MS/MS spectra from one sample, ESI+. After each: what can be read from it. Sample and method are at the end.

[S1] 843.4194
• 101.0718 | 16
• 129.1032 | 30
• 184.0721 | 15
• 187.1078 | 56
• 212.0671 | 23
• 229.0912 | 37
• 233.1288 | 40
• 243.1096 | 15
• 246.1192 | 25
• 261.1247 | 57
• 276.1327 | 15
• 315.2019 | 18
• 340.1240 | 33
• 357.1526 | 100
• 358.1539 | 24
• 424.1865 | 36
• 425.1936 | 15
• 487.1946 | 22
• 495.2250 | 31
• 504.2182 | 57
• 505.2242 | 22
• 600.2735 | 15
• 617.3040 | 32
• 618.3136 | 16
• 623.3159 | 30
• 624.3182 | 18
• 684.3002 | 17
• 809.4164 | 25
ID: By mass alone: 129.1032 C6H13N2O+, 101.0718 C4H9N2O+. No formula scored well. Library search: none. Retention time: 4.1 min.

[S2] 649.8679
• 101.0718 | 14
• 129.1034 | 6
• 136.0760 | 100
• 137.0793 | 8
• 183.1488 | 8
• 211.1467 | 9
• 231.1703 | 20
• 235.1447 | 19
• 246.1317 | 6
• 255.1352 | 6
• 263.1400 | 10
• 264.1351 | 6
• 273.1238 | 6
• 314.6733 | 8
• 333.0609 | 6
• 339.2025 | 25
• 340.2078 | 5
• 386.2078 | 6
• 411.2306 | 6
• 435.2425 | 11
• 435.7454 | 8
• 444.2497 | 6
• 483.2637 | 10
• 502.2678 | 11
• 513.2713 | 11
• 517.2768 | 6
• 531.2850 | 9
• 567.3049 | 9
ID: By mass alone: 136.0760 C8H10NO+, 101.0718 C4H9N2O+. Possible markers: 136.0760 (tyrosine immonium). No formula scored well. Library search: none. Retention time: 4.3 min.

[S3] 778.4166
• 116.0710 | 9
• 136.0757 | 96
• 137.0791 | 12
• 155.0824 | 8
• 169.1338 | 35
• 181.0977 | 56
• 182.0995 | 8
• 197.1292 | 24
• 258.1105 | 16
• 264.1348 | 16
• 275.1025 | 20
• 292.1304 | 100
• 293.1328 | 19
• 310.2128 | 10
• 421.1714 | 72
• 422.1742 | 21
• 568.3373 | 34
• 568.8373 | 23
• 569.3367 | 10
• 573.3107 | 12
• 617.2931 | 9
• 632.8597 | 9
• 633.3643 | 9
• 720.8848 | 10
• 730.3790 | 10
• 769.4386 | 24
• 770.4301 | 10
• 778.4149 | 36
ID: By mass alone: 169.1338 C9H17N2O+, 116.0710 C5H10NO2+. No formula scored well. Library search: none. Retention time: 4.3 min.

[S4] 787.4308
• 120.0801 | 11 [C8H10N+]
• 217.1333 | 36 [C13H17N2O+]
• 218.1354 | 6
• 226.0819 | 5 [C9H12N3O4+]
• 226.1191 | 8 [C10H16N3O3+]
• 243.1077 | 12 [C8H19O8+]
• 245.1279 | 36 [C14H17N2O2+]
• 246.1326 | 8
• 261.1230 | 6 [C14H17N2O3+]
• 313.1519 | 8
• 323.1706 | 12
• 390.1721 | 6
• 392.1965 | 4 [C23H26N3O3+]
• 394.2030 | 5
• 412.2195 | 6
• 470.2369 | 8 [C19H32N7O7+]
• 471.2413 | 5 [C16H35N6O10+]
• 509.2727 | 7 [C23H37N6O7+]
• 543.3112 | 20
• 544.3199 | 10 [C33H42N3O4+]
• 557.2733 | 8
• 558.2725 | 4 [C30H40NO9+]
• 638.3313 | 6
• 640.3655 | 53 [C29H50N7O9+ (loss of C9H9NO)]
• 641.3647 | 19
• 656.3398 | 13 [C32H46N7O8+ (loss of C6H13NO2)]
• 657.3438 | 8 [C36H45N6O6+ (loss of C2H14N2O4)]
• 787.4349 | 100 [C38H59N8O10+ (precursor)]
ID: [M+H]+ of C38H58N8O10; a weak lead is CC(C)CC(NC(=O)C(NC(=O)C(CO)NC(=O)C(CCC(N)=O)NC(=O)C1CCCN1C(=O)C1CCCN1C(=O)C(N)Cc1ccccc1)C(C)C)C(=O)O or something close to it. Estimated probability 0.55. Retention time: 4.1 min.
Structure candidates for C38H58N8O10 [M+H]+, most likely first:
- CC(C)CC(NC(=O)C(NC(=O)C(CO)NC(=O)C(CCC(N)=O)NC(=O)C1CCCN1C(=O)C1CCCN1C(=O)C(N)Cc1ccccc1)C(C)C)C(=O)O: 0.55
- other: 0.45

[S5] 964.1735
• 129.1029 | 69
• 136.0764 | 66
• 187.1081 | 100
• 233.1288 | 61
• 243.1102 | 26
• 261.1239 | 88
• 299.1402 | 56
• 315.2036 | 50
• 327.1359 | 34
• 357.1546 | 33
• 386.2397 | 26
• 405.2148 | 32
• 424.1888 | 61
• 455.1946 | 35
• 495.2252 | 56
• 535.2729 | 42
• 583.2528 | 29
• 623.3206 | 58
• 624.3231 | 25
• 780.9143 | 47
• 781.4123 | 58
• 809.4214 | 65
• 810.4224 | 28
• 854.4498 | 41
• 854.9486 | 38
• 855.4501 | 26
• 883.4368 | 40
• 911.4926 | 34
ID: By mass alone: 136.0764 C8H10NO+, 129.1029 C6H13N2O+. Possible markers: 136.0764 (tyrosine immonium). No formula scored well. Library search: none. Retention time: 4.3 min.

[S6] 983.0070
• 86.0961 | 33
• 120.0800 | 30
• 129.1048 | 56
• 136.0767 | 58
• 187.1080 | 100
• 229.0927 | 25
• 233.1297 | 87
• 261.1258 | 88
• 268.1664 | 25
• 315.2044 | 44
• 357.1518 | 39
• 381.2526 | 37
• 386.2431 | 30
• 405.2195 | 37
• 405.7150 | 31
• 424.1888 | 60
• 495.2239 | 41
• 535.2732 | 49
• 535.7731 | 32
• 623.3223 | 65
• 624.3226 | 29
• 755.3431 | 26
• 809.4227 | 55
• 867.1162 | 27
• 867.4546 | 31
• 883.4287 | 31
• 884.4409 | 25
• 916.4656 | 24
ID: By mass alone: 136.0767 C8H10NO+, 86.0961 C5H12N+. Possible markers: 136.0767 (tyrosine immonium), 86.0961 (leucine or isoleucine immonium). No formula scored well. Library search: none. Retention time: 4.4 min.

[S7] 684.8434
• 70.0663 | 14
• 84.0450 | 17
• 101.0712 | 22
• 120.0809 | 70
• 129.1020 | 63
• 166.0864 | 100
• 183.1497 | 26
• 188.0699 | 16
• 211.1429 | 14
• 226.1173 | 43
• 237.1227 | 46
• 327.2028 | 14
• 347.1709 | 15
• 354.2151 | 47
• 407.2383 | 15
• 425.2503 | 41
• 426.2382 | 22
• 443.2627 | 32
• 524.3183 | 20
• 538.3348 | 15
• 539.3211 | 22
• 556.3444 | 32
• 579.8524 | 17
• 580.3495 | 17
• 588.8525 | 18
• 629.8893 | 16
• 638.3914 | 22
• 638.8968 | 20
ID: By mass alone: 120.0809 C8H10N+, 101.0712 C4H9N2O+, 84.0450 C4H6NO+. Possible markers: 120.0809 (phenylalanine immonium), 84.0450 (glutamate or glutamine fragment). No formula scored well. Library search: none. Retention time: 4.0 min.

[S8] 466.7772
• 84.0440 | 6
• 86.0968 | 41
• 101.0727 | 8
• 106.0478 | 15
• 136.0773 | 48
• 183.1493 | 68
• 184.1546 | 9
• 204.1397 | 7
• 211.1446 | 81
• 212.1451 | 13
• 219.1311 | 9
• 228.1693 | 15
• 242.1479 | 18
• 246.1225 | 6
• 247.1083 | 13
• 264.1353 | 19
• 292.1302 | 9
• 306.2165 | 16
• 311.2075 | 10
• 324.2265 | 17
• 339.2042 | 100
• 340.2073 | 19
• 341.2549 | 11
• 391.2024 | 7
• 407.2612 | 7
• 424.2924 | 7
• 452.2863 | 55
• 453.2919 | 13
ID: By mass alone: 86.0968 C5H12N+, 84.0440 C4H6NO+. Possible markers: 86.0968 (leucine or isoleucine immonium). No formula scored well. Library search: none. Retention time: 4.3 min.

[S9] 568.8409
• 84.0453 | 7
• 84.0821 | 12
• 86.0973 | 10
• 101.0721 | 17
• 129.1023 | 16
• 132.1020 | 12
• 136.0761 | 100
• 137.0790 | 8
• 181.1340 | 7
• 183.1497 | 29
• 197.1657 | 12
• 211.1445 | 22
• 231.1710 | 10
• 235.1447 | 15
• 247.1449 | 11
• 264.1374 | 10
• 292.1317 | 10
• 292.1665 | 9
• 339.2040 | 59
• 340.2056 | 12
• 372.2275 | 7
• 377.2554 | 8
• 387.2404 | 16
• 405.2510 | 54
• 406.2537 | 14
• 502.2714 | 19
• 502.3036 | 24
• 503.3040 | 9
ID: By mass alone: 136.0761 C8H10NO+, 86.0973 C5H12N+. Possible markers: 136.0761 (tyrosine immonium). No formula scored well. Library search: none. Retention time: 4.3 min.

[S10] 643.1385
• 70.0667 | 2
• 157.0999 | 2
• 183.1492 | 11
• 188.0702 | 2
• 205.0995 | 6
• 211.1442 | 9
• 226.0825 | 2
• 226.1185 | 4 [C10H16N3O3+]
• 233.0971 | 2
• 244.0923 | 2
• 245.1880 | 2
• 318.1811 | 5 [C17H24N3O3+]
• 330.1486 | 3
• 333.0639 | 100
• 334.0666 | 16
• 335.0626 | 4
• 355.1633 | 8
• 357.1786 | 3
• 415.2353 | 12
• 454.2295 | 4
• 468.2487 | 4
• 539.3198 | 4
• 567.3173 | 9
• 568.3196 | 2
ID: Tentative composition C24H28N8NaO8S2+. This scan alone may not settle the call. Estimated probability 0.75. Retention time: 4.3 min.

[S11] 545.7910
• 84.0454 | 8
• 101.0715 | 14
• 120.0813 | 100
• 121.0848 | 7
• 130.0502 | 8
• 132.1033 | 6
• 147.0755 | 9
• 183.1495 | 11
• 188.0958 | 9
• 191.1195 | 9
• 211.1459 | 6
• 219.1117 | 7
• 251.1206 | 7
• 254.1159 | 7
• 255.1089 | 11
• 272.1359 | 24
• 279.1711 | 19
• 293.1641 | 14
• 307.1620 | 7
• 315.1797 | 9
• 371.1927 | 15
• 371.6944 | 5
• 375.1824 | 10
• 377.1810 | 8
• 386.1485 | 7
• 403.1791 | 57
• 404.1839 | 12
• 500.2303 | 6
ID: By mass alone: 130.0502 C5H8NO3+, 120.0813 C8H10N+, 101.0715 C4H9N2O+. Possible markers: 120.0813 (phenylalanine immonium). No formula scored well. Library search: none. Retention time: 4.4 min.

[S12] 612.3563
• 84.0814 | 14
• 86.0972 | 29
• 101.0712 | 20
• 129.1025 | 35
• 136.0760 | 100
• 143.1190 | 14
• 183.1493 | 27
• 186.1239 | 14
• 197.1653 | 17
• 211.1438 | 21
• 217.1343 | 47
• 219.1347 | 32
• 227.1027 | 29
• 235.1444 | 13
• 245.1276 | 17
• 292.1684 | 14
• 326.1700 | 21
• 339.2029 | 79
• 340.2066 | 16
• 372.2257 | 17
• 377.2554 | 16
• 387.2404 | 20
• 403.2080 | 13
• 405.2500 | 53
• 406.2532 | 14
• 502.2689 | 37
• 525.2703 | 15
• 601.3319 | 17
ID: By mass alone: 136.0760 C8H10NO+, 129.1025 C6H13N2O+, 101.0712 C4H9N2O+, 86.0972 C5H12N+, 84.0814 C5H10N+. Possible markers: 136.0760 (tyrosine immonium), 86.0972 (leucine or isoleucine immonium). No formula scored well. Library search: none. Retention time: 4.2 min.

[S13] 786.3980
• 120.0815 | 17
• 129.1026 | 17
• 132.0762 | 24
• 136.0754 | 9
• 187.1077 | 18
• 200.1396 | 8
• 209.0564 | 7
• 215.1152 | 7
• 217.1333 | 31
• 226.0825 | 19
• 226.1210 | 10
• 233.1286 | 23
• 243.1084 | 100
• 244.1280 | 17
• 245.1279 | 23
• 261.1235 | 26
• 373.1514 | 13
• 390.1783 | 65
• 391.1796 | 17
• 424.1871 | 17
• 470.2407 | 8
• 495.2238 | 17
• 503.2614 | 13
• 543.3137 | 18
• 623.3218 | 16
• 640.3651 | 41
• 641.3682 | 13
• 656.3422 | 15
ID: By mass alone: 129.1026 C6H13N2O+, 120.0815 C8H10N+. Possible markers: 120.0815 (phenylalanine immonium). No formula scored well. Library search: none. Retention time: 4.1 min.

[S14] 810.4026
• 129.1024 | 100 [C6H13N2O+]
• 136.0750 | 46 [C8H10NO+]
• 187.1080 | 90 [C8H15N2O3+]
• 200.1391 | 31 [C9H18N3O2+]
• 233.1279 | 82 [C13H17N2O2+]
• 248.1382 | 27
• 261.1242 | 81 [C14H17N2O3+]
• 276.1351 | 25 [C14H18N3O3+]
• 315.2029 | 30 [C14H27N4O4+]
• 354.1447 | 21 [C19H20N3O4+]
• 366.1439 | 19
• 374.1701 | 36
• 384.1581 | 27 [C21H18N7O+]
• 402.1649 | 37
• 424.1861 | 52
• 425.1895 | 17
• 467.2305 | 28
• 495.2237 | 45
• 497.2395 | 28
• 521.2385 | 21
• 535.2720 | 21
• 623.3190 | 29
• 624.3232 | 19 [C29H46N5O10+ (loss of C11H10N2O)]
• 768.3842 | 20 [C39H54N5O11+ (loss of CH2N2)]
• 768.8842 | 19
• 783.3839 | 21 [C38H53N7O11+•]
• 783.8876 | 23
• 810.4123 | 35 [C40H56N7O11+ (precursor)]
ID: Tentative composition C40H56N7O11+. Estimated probability 0.55. Retention time: 4.1 min.

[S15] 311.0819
• 92.0502 | 10 [C6H6N+ (*c1ccc(N)cc1)]
• 108.0449 | 41 [C6H6NO+]
• 109.0475 | 2
• 110.0605 | 2
• 127.0511 | 4 [C5H7N2O2+ (loss of C7H8N2O2S)]
• 141.0537 | 5
• 154.0615 | 13 [C6H8N3O2+ (*Nc1cc(OC)nc(OC)n1)]
• 155.0693 | 7
• 156.0118 | 37 [C6H6NO2S+ (*S(=O)(=O)c1ccc(N)cc1)]
• 156.0772 | 100 [C6H10N3O2+ (*Nc1cc(OC)nc(OC)n1)]
• 157.0144 | 2
• 157.0487 | 4
• 157.0800 | 6
• 173.0595 | 9
• 218.0238 | 8 [C6H8N3O4S+ (*S(=O)(=O)Nc1cc(OC)nc(OC)n1)]
• 230.0809 | 5
• 245.1043 | 11 [C12H13N4O2+ (loss of H2O2S)]
• 311.0824 | 17 [C12H15N4O4S+ (precursor)]
ID: [M+H]+ of C12H14N4O4S, probably Sulfadimethoxine, COc1cc(NS(=O)(=O)c2ccc(N)cc2)nc(OC)n1. Estimated probability 0.79. Retention time: 4.3 min.
Structure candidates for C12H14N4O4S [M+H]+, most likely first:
- Sulfadimethoxine, COc1cc(NS(=O)(=O)c2ccc(N)cc2)nc(OC)n1: 0.79
- sulphamoprine, COc1cc(OC)nc(NS(=O)(=O)c2ccc(N)cc2)n1: 0.09
- Sulfadoxine, COc1ncnc(NS(=O)(=O)c2ccc(N)cc2)c1OC: 0.05
- other: 0.07

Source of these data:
Organism: Bos taurus (cow) with fermenting bacteria
MS platform: maXis
Extract: ethanol-water (19:1)
Method: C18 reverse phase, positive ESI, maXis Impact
Material: yogurt
Brand: Kroger
Project: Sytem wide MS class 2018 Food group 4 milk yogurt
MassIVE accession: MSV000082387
